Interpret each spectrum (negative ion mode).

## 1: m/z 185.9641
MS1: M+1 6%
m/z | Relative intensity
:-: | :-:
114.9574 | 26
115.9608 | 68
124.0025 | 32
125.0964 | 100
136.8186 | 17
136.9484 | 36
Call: Reads as inorganic or metal-containing ion. Elutes at 11.4 min. Collision energy 35.

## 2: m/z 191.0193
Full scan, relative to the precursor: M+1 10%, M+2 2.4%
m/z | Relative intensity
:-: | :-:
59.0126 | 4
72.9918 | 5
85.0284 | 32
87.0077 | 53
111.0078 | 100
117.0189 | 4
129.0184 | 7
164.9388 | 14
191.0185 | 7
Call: Tentative composition C6H7O7-. A better scan would help confirm this. Elutes at 11.6 min. Collision energy 35.

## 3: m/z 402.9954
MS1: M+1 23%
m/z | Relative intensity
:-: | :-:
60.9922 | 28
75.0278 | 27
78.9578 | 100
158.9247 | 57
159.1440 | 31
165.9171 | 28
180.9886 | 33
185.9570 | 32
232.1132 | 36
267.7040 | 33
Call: Tentative composition C9H13N2O12P2-. Much of the strong signal is not assigned to this ion. Elutes at 11.7 min. Collision energy 35.

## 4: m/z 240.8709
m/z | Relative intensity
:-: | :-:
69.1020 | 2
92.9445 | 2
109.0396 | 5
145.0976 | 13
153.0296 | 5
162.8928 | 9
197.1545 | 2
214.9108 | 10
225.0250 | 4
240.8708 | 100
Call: Reads as inorganic or metal-containing ion. A better scan would help confirm this. Elutes at 11.8 min. Collision energy 35.

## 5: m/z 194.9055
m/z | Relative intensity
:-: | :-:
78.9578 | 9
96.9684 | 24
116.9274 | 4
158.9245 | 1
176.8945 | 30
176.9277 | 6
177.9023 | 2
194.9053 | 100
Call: Reads as inorganic or metal-containing ion. Elutes at 11.9 min. Collision energy 35.

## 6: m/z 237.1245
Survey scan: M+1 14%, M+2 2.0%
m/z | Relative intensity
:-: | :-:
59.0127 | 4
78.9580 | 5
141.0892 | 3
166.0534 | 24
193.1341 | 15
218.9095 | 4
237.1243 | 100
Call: Tentative composition C12H17N2O3-. A better scan would help confirm this. Elutes at 11.9 min. Collision energy 35.

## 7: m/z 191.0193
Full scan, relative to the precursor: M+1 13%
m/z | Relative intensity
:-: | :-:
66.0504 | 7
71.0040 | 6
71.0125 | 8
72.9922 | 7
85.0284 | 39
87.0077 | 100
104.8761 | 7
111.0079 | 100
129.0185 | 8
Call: The ion is C6H7O7-. A better scan would help confirm this. Elutes at 12.0 min. Collision energy 35.

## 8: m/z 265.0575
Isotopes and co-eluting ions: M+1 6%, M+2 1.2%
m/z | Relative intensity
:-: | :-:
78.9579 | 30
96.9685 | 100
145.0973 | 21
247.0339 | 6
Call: Reads as inorganic or metal-containing ion. Elutes at 12.0 min. Collision energy 35.

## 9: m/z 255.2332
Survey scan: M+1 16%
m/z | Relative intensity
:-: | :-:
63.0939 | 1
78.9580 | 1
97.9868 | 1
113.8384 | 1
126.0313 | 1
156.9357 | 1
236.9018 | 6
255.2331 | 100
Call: The ion is C16H31O2-. Elutes at 12.1 min. Collision energy 35.

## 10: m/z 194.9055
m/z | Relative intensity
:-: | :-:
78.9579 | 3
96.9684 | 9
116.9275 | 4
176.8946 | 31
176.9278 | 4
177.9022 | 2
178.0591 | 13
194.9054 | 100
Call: Reads as inorganic or metal-containing ion. Elutes at 12.3 min. Collision energy 35.

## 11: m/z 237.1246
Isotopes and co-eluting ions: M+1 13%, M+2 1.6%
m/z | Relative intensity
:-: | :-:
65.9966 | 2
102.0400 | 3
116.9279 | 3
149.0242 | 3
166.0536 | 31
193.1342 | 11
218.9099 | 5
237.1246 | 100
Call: Tentative composition C12H17N2O3-. A better scan would help confirm this. Elutes at 12.3 min. Collision energy 35.

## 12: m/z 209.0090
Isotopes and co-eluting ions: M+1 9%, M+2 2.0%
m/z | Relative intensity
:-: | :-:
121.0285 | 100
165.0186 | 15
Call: Tentative composition C9H5O6-. A better scan would help confirm this. Elutes at 12.4 min. Collision energy 35.

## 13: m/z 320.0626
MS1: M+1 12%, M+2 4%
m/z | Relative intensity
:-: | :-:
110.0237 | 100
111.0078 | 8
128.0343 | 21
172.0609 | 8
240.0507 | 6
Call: Tentative composition C11H14NO10-. This ion alone may not settle the call. Elutes at 12.4 min. Collision energy 35.

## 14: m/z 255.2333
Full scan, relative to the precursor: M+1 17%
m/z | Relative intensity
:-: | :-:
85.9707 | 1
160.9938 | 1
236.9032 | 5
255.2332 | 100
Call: Tentative composition C16H31O2-. Elutes at 12.5 min. Collision energy 35.

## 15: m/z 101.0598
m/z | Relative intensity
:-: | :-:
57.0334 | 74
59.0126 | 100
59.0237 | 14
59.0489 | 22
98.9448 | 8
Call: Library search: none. No formula scored well. Precursor loses C3H6 to 59.0126. The spectrum may be mixed. Elutes at 12.6 min. Collision energy 35.

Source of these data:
Sample origin: Mus musculus
Mass spectrometer: Thermo Q Exactive Orbitrap
Preparation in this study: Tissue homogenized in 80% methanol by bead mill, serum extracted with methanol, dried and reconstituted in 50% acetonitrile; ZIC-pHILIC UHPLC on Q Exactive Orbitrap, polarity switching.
This injection: time: embryonic day 10; health: diabetic pregnancy (hyperglycemic); treatment: 13C-glucose infusion of dam for 3 hours; material: fetal heart; genotype: Akita diabetic dam
Dataset: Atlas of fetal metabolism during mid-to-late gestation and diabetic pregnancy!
